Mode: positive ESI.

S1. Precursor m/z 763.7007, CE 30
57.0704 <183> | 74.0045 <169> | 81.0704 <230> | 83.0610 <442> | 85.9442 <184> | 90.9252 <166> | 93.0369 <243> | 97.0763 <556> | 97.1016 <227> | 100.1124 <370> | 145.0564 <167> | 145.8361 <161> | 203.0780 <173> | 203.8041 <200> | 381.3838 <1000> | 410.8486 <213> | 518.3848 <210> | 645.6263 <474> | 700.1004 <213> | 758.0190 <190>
Fragments with one fitting formula: 100.1124 C6H14N+, 97.1016 C7H13+, 97.0763 C5H9N2+, 83.0610 C4H7N2+, 81.0704 C6H9+, 57.0704 C4H9+. Eluted at 1400 s.

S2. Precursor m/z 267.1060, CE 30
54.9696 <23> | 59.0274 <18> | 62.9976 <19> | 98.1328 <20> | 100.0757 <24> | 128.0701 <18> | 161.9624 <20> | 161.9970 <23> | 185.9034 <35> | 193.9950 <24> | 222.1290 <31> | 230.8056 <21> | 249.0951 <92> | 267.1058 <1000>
Precursor loses H2O to 249.0951. Fragments with one fitting formula: 100.0757 C5H10NO+. Eluted at 1401 s.

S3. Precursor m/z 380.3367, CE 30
71.0861 <169> <C5H11+> | 89.0602 <797> | 133.0860 <515> | 195.1225 <307> <C8H19O5+> | 210.2513 <257> | 210.2616 <1000>
Tentative composition C20H46NO5+. Eluted at 1401 s.

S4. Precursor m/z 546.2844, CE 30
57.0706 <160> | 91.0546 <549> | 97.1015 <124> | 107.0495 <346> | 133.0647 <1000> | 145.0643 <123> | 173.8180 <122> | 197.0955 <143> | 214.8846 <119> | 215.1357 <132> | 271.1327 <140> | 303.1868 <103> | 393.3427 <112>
Fragments with one fitting formula: 107.0495 C7H7O+, 97.1015 C7H13+, 91.0546 C7H7+. Commonly read as 91.0546 (benzyl or tropylium), though other structures fit. Eluted at 1401 s.

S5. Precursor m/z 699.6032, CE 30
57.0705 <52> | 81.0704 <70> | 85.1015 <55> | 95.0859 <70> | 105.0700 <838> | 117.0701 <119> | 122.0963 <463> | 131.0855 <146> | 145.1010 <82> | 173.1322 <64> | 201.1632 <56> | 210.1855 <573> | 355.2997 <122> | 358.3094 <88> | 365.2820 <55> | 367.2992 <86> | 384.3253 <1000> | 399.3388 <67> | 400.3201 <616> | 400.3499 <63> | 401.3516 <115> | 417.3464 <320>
Fragments with one fitting formula: 173.1322 C13H17+, 145.1010 C11H13+, 131.0855 C10H11+, 122.0963 C8H12N+, 117.0701 C9H9+, 105.0700 C8H9+, 95.0859 C7H11+, 85.1015 C6H13+, 81.0704 C6H9+. Eluted at 1401 s.

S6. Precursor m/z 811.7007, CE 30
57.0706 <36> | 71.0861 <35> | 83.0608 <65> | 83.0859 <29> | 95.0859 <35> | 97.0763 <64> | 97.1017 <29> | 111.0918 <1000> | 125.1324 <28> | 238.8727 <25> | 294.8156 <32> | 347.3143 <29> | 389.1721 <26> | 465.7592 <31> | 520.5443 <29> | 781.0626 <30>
Fragments with one fitting formula: 111.0918 C6H11N2+, 97.0763 C5H9N2+, 83.0608 C4H7N2+. Eluted at 1401 s.

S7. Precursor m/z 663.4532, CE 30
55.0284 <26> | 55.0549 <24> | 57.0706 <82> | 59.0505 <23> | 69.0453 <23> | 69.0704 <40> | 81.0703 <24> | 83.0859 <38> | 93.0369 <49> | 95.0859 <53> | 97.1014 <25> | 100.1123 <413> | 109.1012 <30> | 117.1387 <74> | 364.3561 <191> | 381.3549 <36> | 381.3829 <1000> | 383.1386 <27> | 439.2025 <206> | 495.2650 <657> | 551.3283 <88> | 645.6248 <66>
Ion C42H64O4P+, likely [M+H]+ of C42H63O4P; structure open. Eluted at 1400 s.

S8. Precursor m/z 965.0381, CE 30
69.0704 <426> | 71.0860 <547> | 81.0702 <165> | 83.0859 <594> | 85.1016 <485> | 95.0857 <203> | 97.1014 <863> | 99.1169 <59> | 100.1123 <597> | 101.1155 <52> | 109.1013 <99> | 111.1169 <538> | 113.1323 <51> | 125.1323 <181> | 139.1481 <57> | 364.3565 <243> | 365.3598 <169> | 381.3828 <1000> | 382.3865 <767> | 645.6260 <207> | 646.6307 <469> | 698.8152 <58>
Fragments with one fitting formula: 139.1481 C10H19+, 125.1323 C9H17+, 113.1323 C8H17+, 111.1169 C8H15+, 109.1013 C8H13+, 100.1123 C6H14N+, 99.1169 C7H15+, 97.1014 C7H13+, 95.0857 C7H11+, 85.1016 C6H13+, 83.0859 C6H11+, 81.0702 C6H9+, 71.0860 C5H11+, 69.0704 C5H9+. Eluted at 1400 s.

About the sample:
MS platform: Thermo Q Exactive HF-X Orbitrap
Preparation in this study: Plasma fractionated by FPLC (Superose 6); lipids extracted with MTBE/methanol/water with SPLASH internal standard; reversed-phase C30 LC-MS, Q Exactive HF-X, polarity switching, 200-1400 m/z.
Method: reversed phase C30, polarity switching
Run type: pooled QC
This injection: chromatography: Reversed phase; Thermo Accucore C30 (150 x 2.1 mm, 2.6 µm); sample source: Plasma VLDL Fraction; material: Blood (plasma)
Project: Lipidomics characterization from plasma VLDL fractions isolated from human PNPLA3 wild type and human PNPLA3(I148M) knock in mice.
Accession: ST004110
